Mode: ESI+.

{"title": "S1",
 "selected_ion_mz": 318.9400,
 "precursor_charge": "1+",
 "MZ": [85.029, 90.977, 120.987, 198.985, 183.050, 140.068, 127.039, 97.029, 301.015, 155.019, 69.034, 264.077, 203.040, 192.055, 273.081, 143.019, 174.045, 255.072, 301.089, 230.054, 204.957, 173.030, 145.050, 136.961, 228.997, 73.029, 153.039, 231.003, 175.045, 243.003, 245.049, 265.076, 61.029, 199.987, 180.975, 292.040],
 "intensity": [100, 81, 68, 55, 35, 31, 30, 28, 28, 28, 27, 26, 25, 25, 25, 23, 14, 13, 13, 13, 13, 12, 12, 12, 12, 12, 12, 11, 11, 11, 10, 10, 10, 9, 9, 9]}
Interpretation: Likely inorganic or metal-containing ion. This scan alone may not settle the call. (p = 0.78). Elutes at 0.3 min.

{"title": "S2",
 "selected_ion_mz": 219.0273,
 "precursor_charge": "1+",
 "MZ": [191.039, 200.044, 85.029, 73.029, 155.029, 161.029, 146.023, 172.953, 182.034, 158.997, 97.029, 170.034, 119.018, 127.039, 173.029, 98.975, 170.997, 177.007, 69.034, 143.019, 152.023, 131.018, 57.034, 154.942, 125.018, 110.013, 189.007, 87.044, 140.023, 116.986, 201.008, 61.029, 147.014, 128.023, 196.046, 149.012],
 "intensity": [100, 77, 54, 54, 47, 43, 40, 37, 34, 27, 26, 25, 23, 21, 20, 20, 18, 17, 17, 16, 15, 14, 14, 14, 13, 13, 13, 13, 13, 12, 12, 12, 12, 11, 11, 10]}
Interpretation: Best ion formula, uncertain: C6H12KO6+. This scan alone may not settle the call. Much of the strong signal is not assigned to this ion. Elutes at 0.3 min.

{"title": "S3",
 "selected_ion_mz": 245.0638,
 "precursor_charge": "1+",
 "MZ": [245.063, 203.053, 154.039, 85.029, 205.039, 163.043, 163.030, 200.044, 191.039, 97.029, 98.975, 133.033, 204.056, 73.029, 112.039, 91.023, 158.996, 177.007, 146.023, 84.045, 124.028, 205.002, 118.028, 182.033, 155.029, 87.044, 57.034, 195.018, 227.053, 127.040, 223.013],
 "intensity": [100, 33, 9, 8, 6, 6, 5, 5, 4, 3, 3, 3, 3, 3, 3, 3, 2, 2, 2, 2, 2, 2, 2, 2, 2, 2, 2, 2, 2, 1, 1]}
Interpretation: C8H14NaO7+; most likely C8H14O7 as [M+Na]+. No structure assigned. (p = 0.86). Elutes at 0.3 min.
Annotated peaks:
- m/z 57.034 C3H5O+
- m/z 73.029 C3H5O2+
- m/z 85.029 C4H5O2+
- m/z 87.044 C4H7O2+
- m/z 97.029 C5H5O2+
- m/z 127.040 C6H7O3+
- m/z 203.053 C6H12NaO6+ (loss of C2H2O)
- m/z 227.053 C8H12NaO6+ (loss of H2O)
- m/z 245.063 C8H14NaO7+ precursor

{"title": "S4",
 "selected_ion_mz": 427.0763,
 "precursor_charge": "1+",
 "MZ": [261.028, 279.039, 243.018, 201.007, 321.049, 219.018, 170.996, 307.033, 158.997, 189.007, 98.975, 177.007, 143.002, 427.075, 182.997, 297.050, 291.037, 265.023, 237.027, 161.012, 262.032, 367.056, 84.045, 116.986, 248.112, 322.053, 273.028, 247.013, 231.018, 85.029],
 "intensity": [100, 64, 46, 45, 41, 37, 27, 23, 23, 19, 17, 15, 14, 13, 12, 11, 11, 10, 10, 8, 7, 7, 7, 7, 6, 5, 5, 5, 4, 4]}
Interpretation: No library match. No confident formula. By mass alone: 84.045 C4H6NO+. Elutes at 0.3 min.

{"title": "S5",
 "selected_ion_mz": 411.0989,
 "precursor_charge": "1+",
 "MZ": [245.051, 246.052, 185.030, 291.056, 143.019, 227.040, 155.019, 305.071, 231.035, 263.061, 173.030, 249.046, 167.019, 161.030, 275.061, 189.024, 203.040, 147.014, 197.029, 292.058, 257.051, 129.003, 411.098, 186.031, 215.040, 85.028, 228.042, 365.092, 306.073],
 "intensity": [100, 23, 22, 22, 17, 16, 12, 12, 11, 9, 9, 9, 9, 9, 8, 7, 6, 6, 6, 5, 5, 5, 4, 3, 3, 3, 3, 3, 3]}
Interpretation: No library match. Ranked ion formulas (unconfirmed): C12H19N4O12+, score 0.25. Neutral losses: C6H12O6 to 231.035. Elutes at 0.3 min.

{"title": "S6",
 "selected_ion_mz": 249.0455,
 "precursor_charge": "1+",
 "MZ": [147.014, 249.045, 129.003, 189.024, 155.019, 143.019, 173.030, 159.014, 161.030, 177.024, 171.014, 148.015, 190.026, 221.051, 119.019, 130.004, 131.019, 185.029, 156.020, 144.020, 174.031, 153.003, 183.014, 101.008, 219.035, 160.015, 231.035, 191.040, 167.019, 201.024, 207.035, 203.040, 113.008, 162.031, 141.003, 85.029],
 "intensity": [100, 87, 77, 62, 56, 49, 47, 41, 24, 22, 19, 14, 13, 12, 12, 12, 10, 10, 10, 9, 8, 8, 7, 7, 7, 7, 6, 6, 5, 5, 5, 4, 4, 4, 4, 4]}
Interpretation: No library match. Ranked ion formulas (unconfirmed): C6H9N4O7+, score 0.14. Neutral losses: CO to 221.051, C2H4O2 to 189.024, CH2O2 + H2O to 185.029. Elutes at 0.3 min.

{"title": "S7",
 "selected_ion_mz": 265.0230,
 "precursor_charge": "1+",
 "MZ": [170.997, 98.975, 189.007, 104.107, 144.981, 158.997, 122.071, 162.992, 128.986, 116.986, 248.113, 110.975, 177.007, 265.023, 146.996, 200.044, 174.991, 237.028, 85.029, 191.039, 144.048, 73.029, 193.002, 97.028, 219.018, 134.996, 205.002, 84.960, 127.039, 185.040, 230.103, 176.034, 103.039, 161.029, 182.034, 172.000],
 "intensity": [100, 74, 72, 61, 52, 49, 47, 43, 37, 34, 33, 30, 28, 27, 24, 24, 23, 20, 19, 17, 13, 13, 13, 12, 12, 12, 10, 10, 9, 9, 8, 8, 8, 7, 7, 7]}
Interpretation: Likely calcium adduct ion: CaC7H13O8+. This scan alone may not settle the call. (p = 0.95). Elutes at 0.3 min.

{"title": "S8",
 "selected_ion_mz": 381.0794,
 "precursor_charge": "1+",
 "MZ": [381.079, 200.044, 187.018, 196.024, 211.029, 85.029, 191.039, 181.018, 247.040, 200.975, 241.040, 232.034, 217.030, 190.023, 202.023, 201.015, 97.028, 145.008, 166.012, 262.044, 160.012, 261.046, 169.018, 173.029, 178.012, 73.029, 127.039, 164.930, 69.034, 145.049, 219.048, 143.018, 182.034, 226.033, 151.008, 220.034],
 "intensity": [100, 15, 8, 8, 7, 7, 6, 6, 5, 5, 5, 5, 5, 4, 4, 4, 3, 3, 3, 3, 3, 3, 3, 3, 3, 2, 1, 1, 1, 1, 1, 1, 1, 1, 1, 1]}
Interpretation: Best ion formula, uncertain: C15H18NaO10+. This scan alone may not settle the call. (p = 0.78). Elutes at 0.3 min.
Annotated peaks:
- m/z 69.034 C4H5O+
- m/z 73.029 C3H5O2+
- m/z 85.029 C4H5O2+
- m/z 97.028 C5H5O2+
- m/z 127.039 C6H7O3+
- m/z 143.018 C2H7O7+
- m/z 145.049 C6H9O4+
- m/z 160.012 C7H5NaO3+•
- m/z 173.029 C3H9O8+
- m/z 190.023 C8H7NaO4+•
- m/z 200.044 C10H9NaO3+•
- m/z 201.015 C9H6NaO4+
- m/z 202.023 C9H7NaO4+•
- m/z 219.048 C6H12NaO7+
- m/z 232.034 C10H9NaO5+•
- m/z 262.044 C11H11NaO6+•
- m/z 381.079 C15H18NaO10+ precursor

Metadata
Species: Homo sapiens
Mass spectrometer: Q Exactive
Sample metadata: extract: ethanol-water (9:1); method: C18 reverse phase, positive ESI, Q Exactive; time: day 7; material: arm skin swab
Accession: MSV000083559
